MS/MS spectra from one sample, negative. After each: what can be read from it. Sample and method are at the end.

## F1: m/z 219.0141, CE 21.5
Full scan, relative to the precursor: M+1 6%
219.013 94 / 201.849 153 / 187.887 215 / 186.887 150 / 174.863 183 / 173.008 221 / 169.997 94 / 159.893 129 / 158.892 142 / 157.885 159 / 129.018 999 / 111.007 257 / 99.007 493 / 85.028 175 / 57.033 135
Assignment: Best ion formula, uncertain: C7H7O8-. Retention time: 2.7 min.

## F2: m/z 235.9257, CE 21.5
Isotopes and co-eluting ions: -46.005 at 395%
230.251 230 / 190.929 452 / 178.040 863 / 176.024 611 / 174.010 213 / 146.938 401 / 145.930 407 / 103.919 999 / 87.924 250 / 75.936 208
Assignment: Reads as inorganic or metal-containing ion. Retention time: 2.7 min.

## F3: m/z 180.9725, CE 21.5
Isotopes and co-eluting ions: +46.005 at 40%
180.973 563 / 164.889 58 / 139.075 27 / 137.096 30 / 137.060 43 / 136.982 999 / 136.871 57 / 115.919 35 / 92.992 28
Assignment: Reads as inorganic or metal-containing ion. Retention time: 2.7 min.

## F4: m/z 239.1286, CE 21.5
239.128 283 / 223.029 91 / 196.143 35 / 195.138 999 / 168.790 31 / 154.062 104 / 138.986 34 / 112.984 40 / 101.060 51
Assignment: Ion C13H19O4-, likely [M-H]- of C13H20O4; structure open. This scan alone may not settle the call. Retention time: 2.7 min.
Peaks: 195.138: C12H19O2- | 239.128: C13H19O4- (precursor)

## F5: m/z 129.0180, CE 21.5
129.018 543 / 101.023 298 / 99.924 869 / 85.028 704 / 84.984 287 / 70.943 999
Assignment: Reads as inorganic or metal-containing ion. The spectrum may be mixed. Retention time: 2.7 min.

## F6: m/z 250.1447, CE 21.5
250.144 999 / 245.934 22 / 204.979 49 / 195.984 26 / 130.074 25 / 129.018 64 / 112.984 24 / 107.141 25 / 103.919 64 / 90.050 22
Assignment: Reads as inorganic or metal-containing ion. This scan alone may not settle the call. Retention time: 2.7 min.

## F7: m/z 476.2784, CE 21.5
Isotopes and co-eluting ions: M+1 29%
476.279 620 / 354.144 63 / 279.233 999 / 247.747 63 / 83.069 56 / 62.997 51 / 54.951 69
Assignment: Probably LPE 18:2, C23H44NO7P, as [M-H]-. Retention time: 2.7 min.
Peaks: 279.233: C18H31O2- | 476.279: C23H43NO7P- (precursor)

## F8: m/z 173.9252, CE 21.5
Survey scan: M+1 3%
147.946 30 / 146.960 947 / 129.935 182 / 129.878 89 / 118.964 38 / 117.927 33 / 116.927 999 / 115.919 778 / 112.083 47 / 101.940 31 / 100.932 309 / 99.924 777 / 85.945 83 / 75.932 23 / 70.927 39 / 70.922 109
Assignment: Reads as inorganic or metal-containing ion. Retention time: 2.7 min.

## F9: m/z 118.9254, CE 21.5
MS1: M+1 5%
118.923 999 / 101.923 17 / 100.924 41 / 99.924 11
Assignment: Reads as inorganic or metal-containing ion. Retention time: 2.7 min.

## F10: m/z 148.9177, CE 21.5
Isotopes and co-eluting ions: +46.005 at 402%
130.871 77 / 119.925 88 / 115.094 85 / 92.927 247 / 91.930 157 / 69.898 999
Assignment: Reads as inorganic or metal-containing ion. Retention time: 2.7 min.

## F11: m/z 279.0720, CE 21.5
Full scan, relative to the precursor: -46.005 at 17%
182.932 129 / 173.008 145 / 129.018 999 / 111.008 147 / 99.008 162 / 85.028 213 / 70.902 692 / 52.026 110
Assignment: Best ion formula, uncertain: C10H15O9-. This scan alone may not settle the call. Retention time: 2.7 min.

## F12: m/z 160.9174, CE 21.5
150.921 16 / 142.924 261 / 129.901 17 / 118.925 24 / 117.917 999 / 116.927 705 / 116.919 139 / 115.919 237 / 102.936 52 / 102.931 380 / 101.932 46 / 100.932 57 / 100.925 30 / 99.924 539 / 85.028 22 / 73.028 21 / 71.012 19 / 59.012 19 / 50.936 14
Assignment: Reads as inorganic or metal-containing ion. The spectrum may be mixed. Retention time: 2.8 min.

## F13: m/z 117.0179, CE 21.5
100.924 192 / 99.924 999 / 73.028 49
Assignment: Reads as inorganic or metal-containing ion. The spectrum may be mixed. Retention time: 2.8 min.

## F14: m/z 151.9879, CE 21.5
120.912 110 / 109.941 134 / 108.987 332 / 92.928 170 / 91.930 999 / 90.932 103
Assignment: Reads as inorganic or metal-containing ion. Retention time: 2.8 min.

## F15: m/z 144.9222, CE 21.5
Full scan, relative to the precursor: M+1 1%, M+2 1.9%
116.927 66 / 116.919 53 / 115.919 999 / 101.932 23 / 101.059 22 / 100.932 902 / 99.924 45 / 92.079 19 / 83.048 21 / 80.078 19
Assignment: Reads as inorganic or metal-containing ion. Retention time: 2.8 min.

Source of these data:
Organism or sample type: Solanum lycopersicum
Mass spectrometer: Thermo Q Exactive Plus Orbitrap
Sample metadata: strain: Moneymaker; material: roots; extract: isopropanol/chloroform/methanol lipid extraction; method: C30 reversed phase, negative mode; treatment: hypoxia (48 h waterlogging); chromatography: Reversed phase; Thermo Accucore C30 (150 x 2.1mm,2.6um)
Data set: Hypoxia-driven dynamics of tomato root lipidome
